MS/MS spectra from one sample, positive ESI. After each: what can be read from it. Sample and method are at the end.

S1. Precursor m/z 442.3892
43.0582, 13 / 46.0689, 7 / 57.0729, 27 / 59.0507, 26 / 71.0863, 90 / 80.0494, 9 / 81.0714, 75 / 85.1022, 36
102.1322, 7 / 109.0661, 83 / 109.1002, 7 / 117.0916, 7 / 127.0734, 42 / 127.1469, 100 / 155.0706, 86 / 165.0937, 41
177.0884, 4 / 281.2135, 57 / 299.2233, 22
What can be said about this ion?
Tentatively DINCH, CC(C)CCCCCCOC(=O)C1CCCCC1C(=O)OCCCCCCC(C)C (C26H48O4, [M+NH4]+). Retention 10.1 min.
Assigned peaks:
- 59.0507 C3H7O+
- 71.0863 C5H11+
- 81.0714 C6H9+
- 85.1022 C6H13+
- 109.0661 C7H9O+
- 109.1002 C8H13+
- 117.0916 C6H13O2+
- 127.1469 C9H19+
- 155.0706 C8H11O3+
- 299.2233 C17H31O4+ (loss of C9H21N)
Candidates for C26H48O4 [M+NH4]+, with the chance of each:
- DINCH, CC(C)CCCCCCOC(=O)C1CCCCC1C(=O)OCCCCCCC(C)C: 64%
- bis(3,5,5-trimethylhexyl) cyclohexane-1,2-dicarboxylate, CC(CCOC(=O)C1CCCCC1C(=O)OCCC(C)CC(C)(C)C)CC(C)(C)C: 10%
- dinonyl cyclohexane-1,2-dicarboxylate, CCCCCCCCCOC(=O)C1CCCCC1C(=O)OCCCCCCCCC: 5%
- bis(2,6-dimethylheptyl) cyclohexane-1,2-dicarboxylate, CC(C)CCCC(C)COC(=O)C1CCCCC1C(=O)OCC(C)CCCC(C)C: 4%
- bis(4-methyloctyl) (1R,2S)-cyclohexane-1,2-dicarboxylate, CCCCC(C)CCCOC(=O)C1CCCCC1C(=O)OCCCC(C)CCCC: 4%
- none of these: 13%

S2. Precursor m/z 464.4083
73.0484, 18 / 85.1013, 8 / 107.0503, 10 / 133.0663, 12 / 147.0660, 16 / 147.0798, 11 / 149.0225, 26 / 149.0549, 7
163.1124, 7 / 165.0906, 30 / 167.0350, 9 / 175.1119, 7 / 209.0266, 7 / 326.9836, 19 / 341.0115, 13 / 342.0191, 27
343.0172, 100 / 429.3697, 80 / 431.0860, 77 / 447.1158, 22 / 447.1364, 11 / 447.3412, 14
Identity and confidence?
Tentative composition C29H54NO3+. Much of the strong signal is not assigned to this ion. Retention 10.1 min.

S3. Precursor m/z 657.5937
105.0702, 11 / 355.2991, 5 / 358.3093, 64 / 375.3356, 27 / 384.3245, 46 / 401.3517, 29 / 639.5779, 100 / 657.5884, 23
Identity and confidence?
Likely formula C42H76N2O3 ([M+H]+, ion C42H77N2O3+). Class: Fatty Acyls. Retention 10.1 min.
Assigned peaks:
- 105.0702 C8H9+
- 358.3093 C24H40NO+
- 375.3356 C24H43N2O+
- 384.3245 C26H42NO+
- 401.3517 C26H45N2O+
- 639.5779 C42H75N2O2+ (loss of H2O)
- 657.5884 C42H77N2O3+ (precursor)

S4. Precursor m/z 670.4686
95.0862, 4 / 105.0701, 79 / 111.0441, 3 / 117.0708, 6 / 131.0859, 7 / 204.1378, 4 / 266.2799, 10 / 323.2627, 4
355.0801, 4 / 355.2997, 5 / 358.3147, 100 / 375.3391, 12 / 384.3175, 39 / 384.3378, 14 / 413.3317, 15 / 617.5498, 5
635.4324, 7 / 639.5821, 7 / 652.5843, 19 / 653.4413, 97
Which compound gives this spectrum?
Tentative composition C40H64NO7+. This scan alone may not settle the call. Retention 10.1 min.
Assigned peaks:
- 95.0862 C7H11+
- 105.0701 C8H9+
- 117.0708 C9H9+
- 131.0859 C10H11+
- 204.1378 C13H18NO+
- 355.2997 C25H39O+
- 635.4324 C40H59O6+ (loss of H2O + NH3)
- 653.4413 C40H61O7+ (loss of NH3)
Candidates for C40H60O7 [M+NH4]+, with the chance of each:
- CCCCCCCCCCCCCCCCCC(=O)OCC(O)C1OC(c2ccc(C)cc2)OC2COC(c3ccc(C)cc3)OC21: 27%
- none of these: 73%

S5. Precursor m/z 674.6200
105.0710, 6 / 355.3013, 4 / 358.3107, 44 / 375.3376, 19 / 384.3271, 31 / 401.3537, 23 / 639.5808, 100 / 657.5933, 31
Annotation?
Tentative composition C42H80N3O3+. This ion alone may not settle the call. Retention 10.1 min.
Assigned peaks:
- 105.0710 C8H9+
- 358.3107 C24H40NO+
- 375.3376 C24H43N2O+
- 401.3537 C26H45N2O+
- 639.5808 C42H75N2O2+ (loss of H2O + NH3)
- 657.5933 C42H77N2O3+ (loss of NH3)

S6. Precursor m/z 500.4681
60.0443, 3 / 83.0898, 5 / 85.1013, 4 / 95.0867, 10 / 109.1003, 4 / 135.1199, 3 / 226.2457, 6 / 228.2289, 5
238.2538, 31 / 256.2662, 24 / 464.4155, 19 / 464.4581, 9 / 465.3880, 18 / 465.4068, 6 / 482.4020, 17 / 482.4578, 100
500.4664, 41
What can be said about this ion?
A weak lead: Cer 30:0;O3, C30H61NO4, [M+H]+. Retention 10.1 min.
Assigned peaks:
- 95.0867 C7H11+
- 109.1003 C8H13+
- 238.2538 C16H32N+
- 256.2662 C16H34NO+
- 482.4578 C30H60NO3+ (loss of H2O)
- 500.4664 C30H62NO4+ (precursor)

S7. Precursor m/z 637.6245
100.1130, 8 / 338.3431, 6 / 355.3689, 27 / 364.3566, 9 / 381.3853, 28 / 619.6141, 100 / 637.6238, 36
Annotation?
Likely formula C40H80N2O3 ([M+H]+, ion C40H81N2O3+). Class: Fatty Acyls. Retention 10.1 min.
Assigned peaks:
- 100.1130 C6H14N+
- 338.3431 C22H44NO+
- 355.3689 C22H47N2O+
- 364.3566 C24H46NO+
- 381.3853 C24H49N2O+
- 619.6141 C40H79N2O2+ (loss of H2O)
- 637.6238 C40H81N2O3+ (precursor)
Candidates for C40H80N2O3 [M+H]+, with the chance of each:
- CCCCCCCCCCCCCCCC(=O)NCCCCCCNC(=O)CCCCCCCCCCC(O)CCCCCC (in silico): 6%
- CCCCCCCCCCCCCCCC(=O)NCCCCCCNC(=O)CC(O)CCCCCCCCCCCCCCC (in silico): 4%
- none of these: 90%

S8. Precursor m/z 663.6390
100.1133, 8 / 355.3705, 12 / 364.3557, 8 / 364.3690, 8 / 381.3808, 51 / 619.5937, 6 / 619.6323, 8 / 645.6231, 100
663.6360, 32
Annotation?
Likely formula C42H82N2O3 ([M+H]+, ion C42H83N2O3+). Retention 10.1 min.

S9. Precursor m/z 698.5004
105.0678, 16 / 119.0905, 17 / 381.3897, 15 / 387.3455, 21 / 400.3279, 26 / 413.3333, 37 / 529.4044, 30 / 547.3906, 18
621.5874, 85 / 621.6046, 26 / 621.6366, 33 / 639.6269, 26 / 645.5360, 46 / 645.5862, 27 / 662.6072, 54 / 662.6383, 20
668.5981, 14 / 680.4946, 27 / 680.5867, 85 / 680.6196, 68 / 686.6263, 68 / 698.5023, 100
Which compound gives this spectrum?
Losses from the precursor: H2O to 680.4946. Formula: undetermined. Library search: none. Retention 10.1 min.

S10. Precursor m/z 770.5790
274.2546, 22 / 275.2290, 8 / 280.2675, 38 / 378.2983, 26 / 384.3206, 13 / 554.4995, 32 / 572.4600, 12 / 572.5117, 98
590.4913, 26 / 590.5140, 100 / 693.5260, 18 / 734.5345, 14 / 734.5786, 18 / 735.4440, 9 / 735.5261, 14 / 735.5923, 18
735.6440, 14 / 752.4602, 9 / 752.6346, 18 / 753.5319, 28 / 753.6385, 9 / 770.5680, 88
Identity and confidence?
A weak lead: HexCer 37:3;O4, C43H79NO10, [M+H]+. Retention 10.1 min.
Assigned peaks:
- 274.2546 C19H32N+
- 378.2983 C23H40NO3+
- 590.4913 C40H64NO2+ (loss of C3H16O8)
- 590.5140 C37H68NO4+ (loss of C6H12O6)
- 693.5260 C41H73O8+ (loss of C2H7NO2)

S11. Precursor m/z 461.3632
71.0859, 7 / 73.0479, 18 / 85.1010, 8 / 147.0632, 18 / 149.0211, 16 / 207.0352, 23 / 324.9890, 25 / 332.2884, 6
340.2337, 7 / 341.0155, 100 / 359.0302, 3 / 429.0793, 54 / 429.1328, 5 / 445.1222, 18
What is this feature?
Reads as siloxane background ion. Retention 10.1 min.

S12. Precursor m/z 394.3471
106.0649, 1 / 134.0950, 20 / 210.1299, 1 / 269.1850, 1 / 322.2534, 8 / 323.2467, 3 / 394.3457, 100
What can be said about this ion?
Tentatively DODPA, CC(C)(C)CC(C)(C)c1ccc(Nc2ccc(C(C)(C)CC(C)(C)C)cc2)cc1 (C28H43N, [M+H]+). Class: Benzene and substituted derivatives. Retention 10.1 min.
Assigned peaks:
- 106.0649 C7H8N+
- 134.0950 C9H12N+
- 210.1299 C15H16N+ (loss of C13H28)
- 322.2534 C23H32N+ (loss of C5H12)
- 394.3457 C28H44N+ (precursor)
Candidates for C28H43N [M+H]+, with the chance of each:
- DODPA, CC(C)(C)CC(C)(C)c1ccc(Nc2ccc(C(C)(C)CC(C)(C)C)cc2)cc1: 67%
- CCCCCC(C)(C)c1ccc(Nc2ccc(C(C)(C)CCCCC)cc2)cc1: 12%
- CCC(C)(C)C(C)(C)c1ccc(Nc2ccc(C(C)(C)C(C)(C)CC)cc2)cc1: 4%
- none of these: 17%

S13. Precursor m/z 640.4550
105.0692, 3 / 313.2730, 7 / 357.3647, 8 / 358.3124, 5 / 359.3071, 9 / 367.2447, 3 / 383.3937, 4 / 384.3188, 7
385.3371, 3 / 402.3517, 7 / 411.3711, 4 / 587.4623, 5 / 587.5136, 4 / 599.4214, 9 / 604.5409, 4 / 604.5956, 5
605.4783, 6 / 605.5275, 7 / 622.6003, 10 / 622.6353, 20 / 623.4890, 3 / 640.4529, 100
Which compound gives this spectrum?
Tentative composition C37H63NNaO6+. This ion alone may not settle the call. Retention 10.1 min.

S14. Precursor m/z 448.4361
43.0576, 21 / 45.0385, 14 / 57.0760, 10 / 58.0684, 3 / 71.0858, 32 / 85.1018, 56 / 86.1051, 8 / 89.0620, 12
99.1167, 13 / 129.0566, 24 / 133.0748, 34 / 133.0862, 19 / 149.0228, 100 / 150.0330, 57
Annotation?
Ion formula C26H58NO4+; adduct and structure open. This scan alone may not settle the call. Retention 10.1 min.

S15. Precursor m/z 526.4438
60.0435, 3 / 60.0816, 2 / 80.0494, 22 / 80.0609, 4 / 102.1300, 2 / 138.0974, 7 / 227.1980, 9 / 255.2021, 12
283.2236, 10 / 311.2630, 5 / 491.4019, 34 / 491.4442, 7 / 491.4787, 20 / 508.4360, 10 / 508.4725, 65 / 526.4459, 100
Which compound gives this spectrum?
Ion formula C31H60NO5+; adduct and structure open. This scan alone may not settle the call. Retention 10.1 min.

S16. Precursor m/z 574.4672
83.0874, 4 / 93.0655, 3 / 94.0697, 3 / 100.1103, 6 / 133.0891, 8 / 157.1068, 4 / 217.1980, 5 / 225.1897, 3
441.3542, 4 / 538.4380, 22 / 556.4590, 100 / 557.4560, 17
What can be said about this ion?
Likely formula C32H63NO7 ([M+H]+, ion C32H64NO7+). This scan alone may not settle the call. Retention 10.1 min.
Assigned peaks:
- 441.3542 C26H49O5+ (loss of C6H15NO2)
- 556.4590 C32H62NO6+ (loss of H2O)

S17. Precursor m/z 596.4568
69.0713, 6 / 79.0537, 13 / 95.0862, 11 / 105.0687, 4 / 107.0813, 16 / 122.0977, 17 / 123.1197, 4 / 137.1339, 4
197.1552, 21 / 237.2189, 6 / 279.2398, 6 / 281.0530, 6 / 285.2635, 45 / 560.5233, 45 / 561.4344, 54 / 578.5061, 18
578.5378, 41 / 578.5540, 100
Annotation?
Fragments with one fitting formula: 122.0977 C8H12N+, 95.0862 C7H11+, 69.0713 C5H9+. Formula: undetermined. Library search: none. Retention 10.1 min.

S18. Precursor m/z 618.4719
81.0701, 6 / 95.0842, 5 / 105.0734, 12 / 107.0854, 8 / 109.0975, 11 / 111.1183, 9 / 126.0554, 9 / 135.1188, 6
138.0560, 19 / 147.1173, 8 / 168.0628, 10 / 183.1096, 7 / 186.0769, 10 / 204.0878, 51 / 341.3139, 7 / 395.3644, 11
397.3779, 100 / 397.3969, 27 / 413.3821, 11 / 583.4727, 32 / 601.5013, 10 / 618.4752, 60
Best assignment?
Likely formula C37H63NO6 ([M+H]+, ion C37H64NO6+). Retention 10.1 min.

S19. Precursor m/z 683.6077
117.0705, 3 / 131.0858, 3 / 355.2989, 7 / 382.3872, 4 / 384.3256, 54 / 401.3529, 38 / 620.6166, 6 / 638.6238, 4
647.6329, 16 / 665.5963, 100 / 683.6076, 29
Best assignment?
Losses from the precursor: H2O to 665.5963, HCl to 647.6329. Formula: undetermined. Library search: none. Retention 10.1 min.

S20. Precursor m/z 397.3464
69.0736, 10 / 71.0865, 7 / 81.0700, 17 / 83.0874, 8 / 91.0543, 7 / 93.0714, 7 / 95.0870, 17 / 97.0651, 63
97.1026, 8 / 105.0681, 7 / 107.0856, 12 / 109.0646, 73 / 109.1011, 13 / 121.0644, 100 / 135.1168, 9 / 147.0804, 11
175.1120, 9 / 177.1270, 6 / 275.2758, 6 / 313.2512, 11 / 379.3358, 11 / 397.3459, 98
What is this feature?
Likely formula C28H44O ([M+H]+, ion C28H45O+). This scan alone may not settle the call. Retention 10.1 min.
Assigned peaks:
- 71.0865 C5H11+
- 81.0700 C6H9+
- 91.0543 C7H7+
- 93.0714 C7H9+
- 95.0870 C7H11+
- 97.0651 C6H9O+
- 97.1026 C7H13+
- 107.0856 C8H11+
- 109.0646 C7H9O+
- 109.1011 C8H13+
- 121.0644 C8H9O+
- 135.1168 C10H15+
- 147.0804 C10H11O+
- 175.1120 C12H15O+
- 177.1270 C12H17O+
- 275.2758 C20H35+ (loss of C8H10O)
- 313.2512 C22H33O+ (loss of C6H12)
- 379.3358 C28H43+ (loss of H2O)
- 397.3459 C28H45O+ (precursor)
Candidates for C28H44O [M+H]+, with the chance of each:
- CC(C)C(C)CCC(C)C1CCC2C3CCC4=CC(=O)C=CC4(C)C3CCC12C (in silico): 7%
- CCC(CCC(C)C1CCC2C1CCC1C2CCC2=CC(=O)C=CC21C)C(C)C: 4%
- none of these: 89%

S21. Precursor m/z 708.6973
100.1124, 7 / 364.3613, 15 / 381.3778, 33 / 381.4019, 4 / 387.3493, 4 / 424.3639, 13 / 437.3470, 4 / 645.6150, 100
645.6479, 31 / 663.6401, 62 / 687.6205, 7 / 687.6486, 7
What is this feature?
Losses from the precursor: C2H7N to 663.6401. Fragments with one fitting formula: 100.1124 C6H14N+. Formula: undetermined. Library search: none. Retention 10.2 min.

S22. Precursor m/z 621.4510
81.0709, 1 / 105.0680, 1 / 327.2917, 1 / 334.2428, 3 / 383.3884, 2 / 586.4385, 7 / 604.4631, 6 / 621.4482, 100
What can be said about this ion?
Likely formula C38H62O5 ([M+Na]+, ion C38H62NaO5+). This ion alone may not settle the call. Retention 10.2 min.
Assigned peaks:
- 81.0709 C6H9+
- 327.2917 C20H39O3+
- 383.3884 C25H51O2+
- 621.4482 C38H62NaO5+ (precursor)

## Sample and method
Source given for the study: unidentified soil organisms
Acquired on: TripleTOF 5600
Material: soil
Method: positive mode, TripleTOF 5600
Data set: Nitrogen deposition soil samples
Tags: untargeted soil metabolomics
